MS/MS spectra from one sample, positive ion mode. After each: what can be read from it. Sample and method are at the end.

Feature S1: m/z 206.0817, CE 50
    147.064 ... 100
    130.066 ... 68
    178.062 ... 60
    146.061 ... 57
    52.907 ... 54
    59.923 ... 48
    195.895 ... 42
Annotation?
Ion formula probably C11H12NO3+. This scan alone may not settle the call. Much of the strong signal is not assigned to this ion.

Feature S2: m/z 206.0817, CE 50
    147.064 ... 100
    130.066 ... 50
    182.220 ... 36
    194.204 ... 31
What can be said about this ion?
Ion formula probably C11H12NO3+. This scan alone may not settle the call. Much of the strong signal is not assigned to this ion.

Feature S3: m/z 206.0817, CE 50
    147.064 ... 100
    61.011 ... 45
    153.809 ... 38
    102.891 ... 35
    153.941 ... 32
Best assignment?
Ion formula probably C11H12NO3+. This scan alone may not settle the call. Much of the strong signal is not assigned to this ion.

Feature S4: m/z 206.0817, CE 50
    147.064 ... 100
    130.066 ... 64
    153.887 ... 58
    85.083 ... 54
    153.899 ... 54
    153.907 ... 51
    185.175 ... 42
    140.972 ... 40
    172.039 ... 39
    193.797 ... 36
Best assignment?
Ion formula probably C11H12NO3+. This scan alone may not settle the call. Much of the strong signal is not assigned to this ion.

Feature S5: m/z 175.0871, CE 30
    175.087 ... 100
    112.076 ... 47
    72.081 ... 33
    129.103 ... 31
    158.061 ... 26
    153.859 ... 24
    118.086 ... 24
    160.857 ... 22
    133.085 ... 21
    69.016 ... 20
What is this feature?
Ion formula C10H11N2O+; adduct and structure open. This scan alone may not settle the call.

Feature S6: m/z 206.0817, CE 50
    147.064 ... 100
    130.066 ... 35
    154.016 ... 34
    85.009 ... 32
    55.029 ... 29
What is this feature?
Ion formula probably C11H12NO3+. This scan alone may not settle the call. Much of the strong signal is not assigned to this ion.

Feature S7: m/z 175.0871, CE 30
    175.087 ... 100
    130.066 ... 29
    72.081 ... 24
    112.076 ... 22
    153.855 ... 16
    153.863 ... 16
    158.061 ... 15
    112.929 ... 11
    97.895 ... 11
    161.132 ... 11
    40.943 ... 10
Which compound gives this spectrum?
Ion formula C10H11N2O+; adduct and structure open. This scan alone may not settle the call.

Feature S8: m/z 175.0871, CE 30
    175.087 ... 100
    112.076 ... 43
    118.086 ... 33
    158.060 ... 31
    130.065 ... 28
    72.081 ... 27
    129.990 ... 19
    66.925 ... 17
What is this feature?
C10H11N2O+; most likely C10H10N2O as [M+H]+. No structure assigned.

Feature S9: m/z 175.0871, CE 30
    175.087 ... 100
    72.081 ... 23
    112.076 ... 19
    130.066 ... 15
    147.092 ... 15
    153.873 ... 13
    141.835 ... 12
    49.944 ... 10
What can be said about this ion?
Ion formula C10H11N2O+; adduct and structure open. This scan alone may not settle the call.

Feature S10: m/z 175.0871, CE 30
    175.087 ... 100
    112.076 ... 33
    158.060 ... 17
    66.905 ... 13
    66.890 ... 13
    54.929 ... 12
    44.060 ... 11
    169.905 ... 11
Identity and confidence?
Ion formula C10H11N2O+; adduct and structure open. This scan alone may not settle the call.

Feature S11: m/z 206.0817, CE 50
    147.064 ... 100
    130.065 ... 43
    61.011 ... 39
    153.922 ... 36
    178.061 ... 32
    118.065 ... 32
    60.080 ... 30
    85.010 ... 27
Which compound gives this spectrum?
Ion formula probably C11H12NO3+. This scan alone may not settle the call. Much of the strong signal is not assigned to this ion.

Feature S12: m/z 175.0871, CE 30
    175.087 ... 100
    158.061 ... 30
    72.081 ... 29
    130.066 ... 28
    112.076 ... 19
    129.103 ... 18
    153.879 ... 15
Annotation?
C10H11N2O+; most likely C10H10N2O as [M+H]+. No structure assigned.

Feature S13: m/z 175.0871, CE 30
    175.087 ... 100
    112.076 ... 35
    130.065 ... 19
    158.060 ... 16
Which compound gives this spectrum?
Ion formula probably C10H11N2O+.

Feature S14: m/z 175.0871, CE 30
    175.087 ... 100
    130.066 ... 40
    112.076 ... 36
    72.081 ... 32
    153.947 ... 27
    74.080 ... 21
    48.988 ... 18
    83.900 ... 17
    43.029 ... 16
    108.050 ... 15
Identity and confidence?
Ion formula C10H11N2O+; adduct and structure open. This scan alone may not settle the call.

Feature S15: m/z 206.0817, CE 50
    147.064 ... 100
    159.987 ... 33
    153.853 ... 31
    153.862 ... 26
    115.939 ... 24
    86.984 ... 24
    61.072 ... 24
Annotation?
Ion formula probably C11H12NO3+. This scan alone may not settle the call. Much of the strong signal is not assigned to this ion.

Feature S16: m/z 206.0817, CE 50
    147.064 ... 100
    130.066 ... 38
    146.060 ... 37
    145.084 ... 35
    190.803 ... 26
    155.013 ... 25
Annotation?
Reads as siloxane background ion.

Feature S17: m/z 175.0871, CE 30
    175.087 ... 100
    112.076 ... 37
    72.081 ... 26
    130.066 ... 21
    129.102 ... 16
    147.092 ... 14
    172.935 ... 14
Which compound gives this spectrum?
Ion formula probably C10H11N2O+.

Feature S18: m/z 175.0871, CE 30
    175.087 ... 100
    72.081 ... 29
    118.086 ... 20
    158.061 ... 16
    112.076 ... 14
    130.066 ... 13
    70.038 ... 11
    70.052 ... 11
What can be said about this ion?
Ion formula probably C10H11N2O+. This scan alone may not settle the call.

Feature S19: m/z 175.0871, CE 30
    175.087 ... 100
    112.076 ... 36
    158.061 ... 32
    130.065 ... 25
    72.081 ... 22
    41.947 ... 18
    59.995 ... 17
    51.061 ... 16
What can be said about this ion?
C10H11N2O+; most likely C10H10N2O as [M+H]+. No structure assigned.

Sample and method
Species: Bacteroides uniformis
MS platform: Thermo Orbitrap Exploris 480
Preparation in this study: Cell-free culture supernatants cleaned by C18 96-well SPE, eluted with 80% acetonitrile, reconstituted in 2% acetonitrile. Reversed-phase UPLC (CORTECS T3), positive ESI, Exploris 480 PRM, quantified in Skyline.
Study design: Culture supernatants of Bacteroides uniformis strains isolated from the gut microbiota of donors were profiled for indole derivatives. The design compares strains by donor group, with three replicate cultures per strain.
Sample: strain: strain A7; material: culture supernatant; medium: tryptic soy broth; chromatography: Reversed phase; CORTECS UPLC T3 (50 x 2.1mm, 1.6um)
Study: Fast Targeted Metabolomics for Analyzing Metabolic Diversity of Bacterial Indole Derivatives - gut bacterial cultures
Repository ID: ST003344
